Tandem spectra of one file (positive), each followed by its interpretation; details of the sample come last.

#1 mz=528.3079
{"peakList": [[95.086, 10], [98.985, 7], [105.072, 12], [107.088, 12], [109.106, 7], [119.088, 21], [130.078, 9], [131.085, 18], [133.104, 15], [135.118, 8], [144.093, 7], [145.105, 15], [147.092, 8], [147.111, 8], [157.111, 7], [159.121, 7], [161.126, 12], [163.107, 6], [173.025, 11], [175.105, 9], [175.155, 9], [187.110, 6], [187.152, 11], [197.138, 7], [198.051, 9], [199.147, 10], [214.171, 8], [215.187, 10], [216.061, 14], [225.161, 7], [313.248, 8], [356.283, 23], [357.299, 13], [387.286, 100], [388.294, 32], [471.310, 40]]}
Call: Tentative composition C27H47NO7P+. Class: Glycerophospholipids. Estimated probability 0.83. Retention time: 5.9 min.
Peak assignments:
  388.294 C21H43NO3P+
  387.286 C25H39O3+
  357.299 C21H41O4+
  225.161 C10H26O3P+
  216.061 C5H15NO6P+
  199.147 C15H19+
  198.051 C5H13NO5P+
  187.110 C13H15O+
  135.118 C10H15+
  131.085 C10H11+
  98.985 H4O4P+
  95.086 C7H11+

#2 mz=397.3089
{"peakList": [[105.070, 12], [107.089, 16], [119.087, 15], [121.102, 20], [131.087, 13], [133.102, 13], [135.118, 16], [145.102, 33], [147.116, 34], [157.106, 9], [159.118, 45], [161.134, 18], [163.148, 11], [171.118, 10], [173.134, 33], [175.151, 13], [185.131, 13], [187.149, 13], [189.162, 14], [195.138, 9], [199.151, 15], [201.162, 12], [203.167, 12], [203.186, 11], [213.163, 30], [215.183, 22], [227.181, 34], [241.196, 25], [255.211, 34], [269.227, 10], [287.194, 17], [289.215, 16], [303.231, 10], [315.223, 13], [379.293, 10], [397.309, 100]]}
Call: The ion is C27H41O2+. Class: Steroids and steroid derivatives. Estimated probability 0.99. Retention time: 6.4 min.
Peak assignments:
  397.309 C27H41O2+ precursor
  303.231 C20H31O2+ (loss of C7H10)
  289.215 C19H29O2+
  269.227 C20H29+
  255.211 C19H27+
  241.196 C18H25+
  227.181 C17H23+
  213.163 C16H21+
  201.162 C15H21+
  195.138 C12H19O2+
  187.149 C14H19+
  185.131 C14H17+
  173.134 C13H17+
  171.118 C13H15+
  163.148 C12H19+
  161.134 C12H17+
  147.116 C11H15+
  145.102 C11H13+
  135.118 C10H15+
  133.102 C10H13+
  131.087 C10H11+
  121.102 C9H13+
  105.070 C8H9+

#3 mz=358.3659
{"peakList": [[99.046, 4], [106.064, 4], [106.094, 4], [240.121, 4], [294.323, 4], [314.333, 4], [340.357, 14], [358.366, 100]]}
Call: The ion is C22H48NO2+. This scan alone may not settle the call. Retention time: 6.1 min.

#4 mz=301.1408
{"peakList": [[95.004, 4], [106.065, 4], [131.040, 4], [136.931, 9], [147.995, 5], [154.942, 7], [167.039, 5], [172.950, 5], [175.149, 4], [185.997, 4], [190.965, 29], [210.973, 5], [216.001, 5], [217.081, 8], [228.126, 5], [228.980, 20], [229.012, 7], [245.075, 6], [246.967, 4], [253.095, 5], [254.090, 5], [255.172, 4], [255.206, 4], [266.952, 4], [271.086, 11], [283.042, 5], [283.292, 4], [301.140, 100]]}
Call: Tentative composition C16H22NaO4+. This scan alone may not settle the call. Retention time: 6.3 min.

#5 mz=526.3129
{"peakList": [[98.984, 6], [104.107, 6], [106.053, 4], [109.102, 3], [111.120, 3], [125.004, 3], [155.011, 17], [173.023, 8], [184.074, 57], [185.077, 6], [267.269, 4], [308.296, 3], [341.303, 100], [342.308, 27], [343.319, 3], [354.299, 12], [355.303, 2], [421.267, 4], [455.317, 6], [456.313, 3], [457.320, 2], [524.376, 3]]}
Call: A weak lead: LPS 18:0, C24H48NO9P, [M+H]+. Estimated probability 0.57. Retention time: 6.5 min.
Peak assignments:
  354.299 C21H40NO3+
  341.303 C21H41O3+
  155.011 C3H8O5P+
  104.107 C5H14NO+
  98.984 H4O4P+

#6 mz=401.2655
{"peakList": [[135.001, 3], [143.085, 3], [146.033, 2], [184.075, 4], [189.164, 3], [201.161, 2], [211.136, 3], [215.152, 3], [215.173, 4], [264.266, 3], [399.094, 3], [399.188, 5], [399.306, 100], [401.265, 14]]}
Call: Tentative composition C23H38NaO4+. This scan alone may not settle the call. Much of the strong signal is not assigned to this ion. Retention time: 6.8 min.

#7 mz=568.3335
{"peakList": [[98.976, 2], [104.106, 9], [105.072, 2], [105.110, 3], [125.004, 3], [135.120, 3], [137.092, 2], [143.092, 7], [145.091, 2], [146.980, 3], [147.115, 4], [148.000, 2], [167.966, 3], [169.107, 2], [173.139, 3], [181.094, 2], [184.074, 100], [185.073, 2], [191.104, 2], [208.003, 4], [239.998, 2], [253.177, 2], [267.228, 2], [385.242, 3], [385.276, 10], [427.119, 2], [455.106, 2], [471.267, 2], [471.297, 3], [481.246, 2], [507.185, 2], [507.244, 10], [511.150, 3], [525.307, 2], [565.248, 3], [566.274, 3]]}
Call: Likely the lipid LPC 22:6 (C30H50NO7P, [M+H]+). This scan alone may not settle the call. Estimated probability 0.79. Retention time: 5.8 min.
Peak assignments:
  104.106 C5H14NO+

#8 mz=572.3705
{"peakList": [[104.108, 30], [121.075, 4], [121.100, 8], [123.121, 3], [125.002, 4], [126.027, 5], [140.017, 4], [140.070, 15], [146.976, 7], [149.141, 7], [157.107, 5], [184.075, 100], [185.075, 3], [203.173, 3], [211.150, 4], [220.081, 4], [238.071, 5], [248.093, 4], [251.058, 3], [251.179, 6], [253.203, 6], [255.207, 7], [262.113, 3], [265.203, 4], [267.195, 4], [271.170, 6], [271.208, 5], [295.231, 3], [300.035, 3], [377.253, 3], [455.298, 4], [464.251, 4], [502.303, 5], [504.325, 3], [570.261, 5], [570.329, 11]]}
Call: Likely formula C30H54NO7P ([M+H]+, ion C30H55NO7P+). Class: Glycerophospholipids. Estimated probability 0.81. Retention time: 6.2 min.
Peak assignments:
  271.208 C19H27O+
  271.170 C18H23O2+
  267.195 C16H27O3+
  140.070 C7H10NO2+
  121.100 C9H13+

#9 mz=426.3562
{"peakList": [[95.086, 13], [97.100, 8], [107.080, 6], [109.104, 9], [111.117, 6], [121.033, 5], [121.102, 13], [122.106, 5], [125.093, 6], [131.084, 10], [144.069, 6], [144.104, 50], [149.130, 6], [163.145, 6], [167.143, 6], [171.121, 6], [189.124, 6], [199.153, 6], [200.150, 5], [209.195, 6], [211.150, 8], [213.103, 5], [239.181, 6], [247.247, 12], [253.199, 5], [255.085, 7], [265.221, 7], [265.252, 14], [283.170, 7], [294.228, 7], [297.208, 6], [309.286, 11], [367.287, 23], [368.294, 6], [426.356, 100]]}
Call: Tentative composition C25H48NO4+. Retention time: 6.0 min.

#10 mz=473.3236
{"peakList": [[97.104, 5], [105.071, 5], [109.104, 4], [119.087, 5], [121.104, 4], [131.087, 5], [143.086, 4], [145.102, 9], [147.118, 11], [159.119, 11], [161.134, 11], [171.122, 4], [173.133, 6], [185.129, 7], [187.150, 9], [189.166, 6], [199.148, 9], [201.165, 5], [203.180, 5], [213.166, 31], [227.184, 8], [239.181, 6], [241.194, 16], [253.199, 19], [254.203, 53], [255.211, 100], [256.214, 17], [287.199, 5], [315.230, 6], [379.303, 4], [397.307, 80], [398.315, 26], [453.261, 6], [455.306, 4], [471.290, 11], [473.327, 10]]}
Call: [M+Na]+ of C27H46O5; probably trihydroxycholestanoic acid, CC(CCCC(C)C1CCC2C3C(O)CC4CC(O)CCC4(C)C3CC(O)C12C)C(=O)O or a near isomer. Class: Steroids and steroid derivatives. Estimated probability 0.75. Retention time: 6.3 min.
Peak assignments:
  473.327 C27H46NaO5+ precursor
  255.211 C19H27+
  203.180 C15H23+
  201.165 C15H21+
  199.148 C15H19+
  173.133 C13H17+
  147.118 C11H15+
  145.102 C11H13+
  143.086 C11H11+
  131.087 C10H11+
  119.087 C9H11+
  105.071 C8H9+
Chance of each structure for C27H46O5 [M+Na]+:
  trihydroxycholestanoic acid, CC(CCCC(C)C1CCC2C3C(O)CC4CC(O)CCC4(C)C3CC(O)C12C)C(=O)O 24%
  CC(CCCC(C)C1C(O)CC2C3C(O)CC4CC(O)CCC4(C)C3CCC21C)C(=O)O 12%
  not listed 64%

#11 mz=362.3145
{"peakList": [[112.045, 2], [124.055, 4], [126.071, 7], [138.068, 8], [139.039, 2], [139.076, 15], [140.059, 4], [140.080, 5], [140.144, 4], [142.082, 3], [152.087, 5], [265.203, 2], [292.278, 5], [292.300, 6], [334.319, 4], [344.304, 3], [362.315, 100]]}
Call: Tentative composition C20H41N3NaO+. This ion alone may not settle the call. Retention time: 6.3 min.

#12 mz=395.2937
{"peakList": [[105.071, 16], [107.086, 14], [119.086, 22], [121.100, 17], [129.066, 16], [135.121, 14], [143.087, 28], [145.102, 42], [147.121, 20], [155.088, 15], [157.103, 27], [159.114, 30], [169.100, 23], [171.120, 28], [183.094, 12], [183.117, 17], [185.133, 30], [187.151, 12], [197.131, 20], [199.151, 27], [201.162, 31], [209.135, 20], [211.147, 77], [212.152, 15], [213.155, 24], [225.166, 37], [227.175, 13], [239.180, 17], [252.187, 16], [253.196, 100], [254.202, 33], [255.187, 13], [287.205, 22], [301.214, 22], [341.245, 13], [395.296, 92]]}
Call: Tentative composition C27H39O2+. Estimated probability 0.53. Retention time: 5.7 min.
Peak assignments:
  395.296 C27H39O2+ precursor
  341.245 C23H33O2+ (loss of C4H6)
  301.214 C20H29O2+ (loss of C7H10)
  253.196 C19H25+
  239.180 C18H23+
  211.147 C16H19+
  201.162 C15H21+
  197.131 C15H17+
  185.133 C14H17+
  183.117 C14H15+
  169.100 C13H13+
  145.102 C11H13+
  143.087 C11H11+
  121.100 C9H13+
  119.086 C9H11+
  107.086 C8H11+
  105.071 C8H9+

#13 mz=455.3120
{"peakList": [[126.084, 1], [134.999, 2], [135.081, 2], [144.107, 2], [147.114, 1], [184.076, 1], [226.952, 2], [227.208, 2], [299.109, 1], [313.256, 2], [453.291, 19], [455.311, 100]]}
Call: The ion is C27H44NaO4+. This ion alone may not settle the call. Retention time: 6.2 min.

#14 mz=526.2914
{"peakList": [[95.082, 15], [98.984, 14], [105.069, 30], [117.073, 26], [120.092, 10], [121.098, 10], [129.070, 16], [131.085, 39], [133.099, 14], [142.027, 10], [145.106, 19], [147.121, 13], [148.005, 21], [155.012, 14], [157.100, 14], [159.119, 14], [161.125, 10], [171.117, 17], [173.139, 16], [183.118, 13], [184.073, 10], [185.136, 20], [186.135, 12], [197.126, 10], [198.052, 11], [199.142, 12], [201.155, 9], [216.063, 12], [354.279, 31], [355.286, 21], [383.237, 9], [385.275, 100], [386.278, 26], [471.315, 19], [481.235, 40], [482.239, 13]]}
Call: Tentative composition C27H45NO7P+. Estimated probability 0.81. Retention time: 5.7 min.
Peak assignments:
  481.235 C25H38O7P+ (loss of C2H7N)
  385.275 C25H37O3+
  198.052 C5H13NO5P+
  184.073 C5H15NO4P+
  171.117 C13H15+
  157.100 C12H13+
  131.085 C10H11+
  129.070 C10H9+
  105.069 C8H9+
  98.984 H4O4P+

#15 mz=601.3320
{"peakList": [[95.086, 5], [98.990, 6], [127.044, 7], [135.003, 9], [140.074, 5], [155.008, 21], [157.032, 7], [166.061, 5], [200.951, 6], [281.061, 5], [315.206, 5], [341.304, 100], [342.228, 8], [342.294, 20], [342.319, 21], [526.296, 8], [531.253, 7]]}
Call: A weak lead: LPI 18:0, C27H53O12P, [M+H]+. Estimated probability 0.51. Retention time: 6.7 min.
Peak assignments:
  531.253 C22H44O12P+ (loss of C5H10)
  341.304 C21H41O3+
  315.206 C17H32O3P+
  95.086 C7H11+

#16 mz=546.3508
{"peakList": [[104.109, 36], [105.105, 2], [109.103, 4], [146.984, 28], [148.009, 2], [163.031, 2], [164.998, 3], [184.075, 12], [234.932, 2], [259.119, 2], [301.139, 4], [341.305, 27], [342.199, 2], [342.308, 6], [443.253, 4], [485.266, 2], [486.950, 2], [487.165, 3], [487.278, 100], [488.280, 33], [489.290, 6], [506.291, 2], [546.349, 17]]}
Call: A weak lead: LPC 18:0, C26H54NO7P, [M+Na]+. Estimated probability 0.54. Retention time: 6.4 min.
Peak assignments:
  546.349 C26H54NNaO7P+ precursor
  489.290 C23H47NaO7P+ (loss of C3H7N)
  487.278 C23H45NaO7P+ (loss of C3H9N)
  341.305 C21H41O3+
  301.139 C11H26O7P+
  146.984 C4H4O4P+

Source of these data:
Source given for the study: animalia
Mass spectrometer: maXis
Preparation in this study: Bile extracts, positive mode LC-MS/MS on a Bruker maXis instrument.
Method: positive mode LC-MS/MS, maXis
Material: bile
Project: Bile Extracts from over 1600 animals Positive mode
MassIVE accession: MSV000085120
